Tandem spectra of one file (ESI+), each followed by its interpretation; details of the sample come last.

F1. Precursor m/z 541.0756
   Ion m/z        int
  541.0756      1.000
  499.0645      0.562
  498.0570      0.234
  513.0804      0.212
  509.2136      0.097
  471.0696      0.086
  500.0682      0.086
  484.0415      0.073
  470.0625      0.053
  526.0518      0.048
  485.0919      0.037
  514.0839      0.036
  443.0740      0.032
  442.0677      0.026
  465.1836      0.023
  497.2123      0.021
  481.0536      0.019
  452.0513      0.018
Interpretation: Mass differences fit CO to 513.0804, C2H2O to 499.0645. Ion C29H17O11+, likely [M+H]+ of C29H16O11; structure open. Eluted at 5.9 min.

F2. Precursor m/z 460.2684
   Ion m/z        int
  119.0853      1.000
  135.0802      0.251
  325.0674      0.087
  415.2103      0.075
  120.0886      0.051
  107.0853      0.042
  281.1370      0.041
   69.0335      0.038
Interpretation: Tentative composition C26H38NO6+. This scan alone may not settle the call. Eluted at 5.9 min.

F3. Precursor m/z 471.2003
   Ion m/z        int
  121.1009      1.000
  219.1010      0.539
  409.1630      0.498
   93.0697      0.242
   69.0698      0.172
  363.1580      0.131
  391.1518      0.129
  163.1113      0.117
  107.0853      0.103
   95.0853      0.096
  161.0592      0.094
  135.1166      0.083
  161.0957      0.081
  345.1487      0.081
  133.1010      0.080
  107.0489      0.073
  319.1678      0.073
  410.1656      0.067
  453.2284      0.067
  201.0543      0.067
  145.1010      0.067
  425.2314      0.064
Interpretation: Ion C26H31O8+, likely [M+H]+ of C26H30O8; structure open. Eluted at 5.9 min.

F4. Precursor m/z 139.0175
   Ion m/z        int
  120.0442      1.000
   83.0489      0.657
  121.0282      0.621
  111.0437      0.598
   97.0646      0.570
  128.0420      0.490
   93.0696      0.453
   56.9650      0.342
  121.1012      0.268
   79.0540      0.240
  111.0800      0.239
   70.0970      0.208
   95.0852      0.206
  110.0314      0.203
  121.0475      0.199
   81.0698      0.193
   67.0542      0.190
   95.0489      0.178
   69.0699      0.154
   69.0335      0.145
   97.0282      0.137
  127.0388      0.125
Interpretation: No annotation. Eluted at 6.0 min.

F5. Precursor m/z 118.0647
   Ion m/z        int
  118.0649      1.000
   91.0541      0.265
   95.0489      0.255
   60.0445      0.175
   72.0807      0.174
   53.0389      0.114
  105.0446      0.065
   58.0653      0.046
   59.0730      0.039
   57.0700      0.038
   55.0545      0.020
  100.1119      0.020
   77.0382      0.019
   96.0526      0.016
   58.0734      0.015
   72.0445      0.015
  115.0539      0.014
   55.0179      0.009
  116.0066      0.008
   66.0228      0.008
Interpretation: Mass differences fit HCN to 91.0541. Fragments: 91.0541 C7H7+, 77.0382 C6H5+, 53.0389 C4H5+. Tentative composition C8H8N+. Eluted at 6.0 min.

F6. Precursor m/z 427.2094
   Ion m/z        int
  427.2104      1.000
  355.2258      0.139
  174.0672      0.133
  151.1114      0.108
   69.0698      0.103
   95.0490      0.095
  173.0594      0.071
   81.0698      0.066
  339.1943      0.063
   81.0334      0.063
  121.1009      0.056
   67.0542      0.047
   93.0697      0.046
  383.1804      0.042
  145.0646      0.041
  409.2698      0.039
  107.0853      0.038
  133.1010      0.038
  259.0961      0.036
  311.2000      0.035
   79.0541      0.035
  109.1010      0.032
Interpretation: Ion C25H31O6+, likely [M+H]+ of C25H30O6; structure open. Eluted at 5.9 min.
Possible structures for C25H30O6 [M+H]+ (probability): CCCCCC=CC=CC(=O)C1C(=O)OC2(C)C(=O)C=C3C=C(CC(C)O)OC=C3C12 (10%); other (90%)

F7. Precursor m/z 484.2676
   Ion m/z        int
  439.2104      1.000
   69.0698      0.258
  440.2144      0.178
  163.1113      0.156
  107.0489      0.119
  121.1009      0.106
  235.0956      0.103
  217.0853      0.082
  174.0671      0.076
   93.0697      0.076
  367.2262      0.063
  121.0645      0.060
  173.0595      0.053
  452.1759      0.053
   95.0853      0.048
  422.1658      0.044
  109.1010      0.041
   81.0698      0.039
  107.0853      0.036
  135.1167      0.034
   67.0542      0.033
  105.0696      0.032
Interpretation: Mass differences fit C2H7N to 439.2104. Low-mass fragments fit 163.1113 C11H15O+, 121.1009 C9H13+, 107.0489 C7H7O+, 93.0697 C7H9+, 69.0698 C5H9+. Candidate ion formulas, none certain: C28H38NO6+ (score 0.40, explains 86%). Eluted at 5.9 min.

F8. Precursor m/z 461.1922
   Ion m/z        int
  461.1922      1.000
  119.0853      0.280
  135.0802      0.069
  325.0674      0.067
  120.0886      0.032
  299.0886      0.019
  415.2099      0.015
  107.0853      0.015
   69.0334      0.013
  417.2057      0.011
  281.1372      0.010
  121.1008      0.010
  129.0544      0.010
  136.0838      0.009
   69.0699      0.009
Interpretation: Ion C26H30NaO6+, likely [M+Na]+ of C26H30O6; structure open. This scan alone may not settle the call. Eluted at 5.9 min.

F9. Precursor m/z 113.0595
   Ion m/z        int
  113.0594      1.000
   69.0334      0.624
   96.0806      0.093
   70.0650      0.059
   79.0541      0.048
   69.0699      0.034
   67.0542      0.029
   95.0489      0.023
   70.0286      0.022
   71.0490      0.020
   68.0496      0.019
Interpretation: [M+H-H2O]+ of C6H10O3; best candidate, uncertain: (Hydroxyethyl)methacrylate, C=C(C)C(=O)OCCO. Eluted at 5.9 min.
Possible structures for C6H10O3 [M+H-H2O]+ (probability): (Hydroxyethyl)methacrylate, C=C(C)C(=O)OCCO (67%); other (33%)

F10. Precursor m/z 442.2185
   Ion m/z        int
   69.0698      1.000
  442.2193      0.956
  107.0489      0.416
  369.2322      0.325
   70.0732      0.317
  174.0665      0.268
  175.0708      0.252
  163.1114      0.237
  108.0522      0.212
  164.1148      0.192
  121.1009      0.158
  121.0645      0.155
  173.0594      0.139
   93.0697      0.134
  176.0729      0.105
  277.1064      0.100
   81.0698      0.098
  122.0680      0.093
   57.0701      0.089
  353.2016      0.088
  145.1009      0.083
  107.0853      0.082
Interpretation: Low-mass fragments fit 163.1114 C11H15O+, 121.1009 C9H13+, 121.0645 C8H9O+, 107.0489 C7H7O+, 69.0698 C5H9+. Eluted at 5.9 min.

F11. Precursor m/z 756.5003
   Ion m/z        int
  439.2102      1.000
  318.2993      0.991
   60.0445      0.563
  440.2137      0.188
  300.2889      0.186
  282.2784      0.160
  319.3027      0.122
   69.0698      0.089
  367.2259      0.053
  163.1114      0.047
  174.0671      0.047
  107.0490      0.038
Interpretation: Low-mass fragments fit 69.0698 C5H9+, 60.0445 C2H6NO+. Eluted at 5.9 min.

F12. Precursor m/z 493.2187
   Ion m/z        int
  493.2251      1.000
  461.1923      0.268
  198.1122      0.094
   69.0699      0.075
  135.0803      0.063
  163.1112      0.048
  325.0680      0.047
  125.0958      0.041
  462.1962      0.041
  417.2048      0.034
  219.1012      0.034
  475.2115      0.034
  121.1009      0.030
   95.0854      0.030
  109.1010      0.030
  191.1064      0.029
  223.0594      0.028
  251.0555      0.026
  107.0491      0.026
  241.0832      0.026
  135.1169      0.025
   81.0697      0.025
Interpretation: Mass differences fit CH4O to 461.1923. Low-mass fragments fit 163.1112 C11H15O+, 135.0803 C9H11O+, 125.0958 C8H13O+, 121.1009 C9H13+, 69.0699 C5H9+. Eluted at 5.9 min.

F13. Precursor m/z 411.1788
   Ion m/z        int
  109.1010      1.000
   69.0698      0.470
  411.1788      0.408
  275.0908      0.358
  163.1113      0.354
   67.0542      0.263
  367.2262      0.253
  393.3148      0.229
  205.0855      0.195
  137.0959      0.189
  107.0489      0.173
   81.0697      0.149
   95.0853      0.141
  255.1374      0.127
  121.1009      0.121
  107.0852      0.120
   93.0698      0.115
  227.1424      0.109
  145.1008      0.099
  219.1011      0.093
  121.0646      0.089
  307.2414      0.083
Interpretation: Main product ions: 275.0908 C15H15O5+, 109.1010 C8H13+, 69.0698 C5H9+. Tentative composition C24H27O6+. Eluted at 6.0 min.

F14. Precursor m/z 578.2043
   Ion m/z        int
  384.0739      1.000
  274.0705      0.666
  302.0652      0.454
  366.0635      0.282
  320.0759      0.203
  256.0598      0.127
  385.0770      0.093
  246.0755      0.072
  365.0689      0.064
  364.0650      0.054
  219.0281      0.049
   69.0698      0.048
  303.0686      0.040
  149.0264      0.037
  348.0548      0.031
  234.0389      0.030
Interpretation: Candidate ion formulas, none certain: C30H33N3O7P+ (score 0.09, explains 94%). Eluted at 5.9 min.

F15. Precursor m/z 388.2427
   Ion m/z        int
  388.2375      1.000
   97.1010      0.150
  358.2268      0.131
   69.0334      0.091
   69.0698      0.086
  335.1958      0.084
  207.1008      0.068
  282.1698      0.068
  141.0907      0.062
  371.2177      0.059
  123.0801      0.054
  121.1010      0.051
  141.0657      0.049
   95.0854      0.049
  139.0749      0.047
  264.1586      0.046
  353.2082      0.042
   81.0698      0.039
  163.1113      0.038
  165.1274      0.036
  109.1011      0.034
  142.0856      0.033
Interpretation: Low-mass fragments fit 141.0907 C8H13O2+, 123.0801 C8H11O+, 97.1010 C7H13+, 69.0698 C5H9+, 69.0334 C4H5O+. Eluted at 6.0 min.

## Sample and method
Organism or sample type: Alternaria
Acquired on: Q Exactive
Sample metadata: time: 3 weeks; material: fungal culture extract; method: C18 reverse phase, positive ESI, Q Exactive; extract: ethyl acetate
Data set: Chemical and Genetic Fungal Diversity
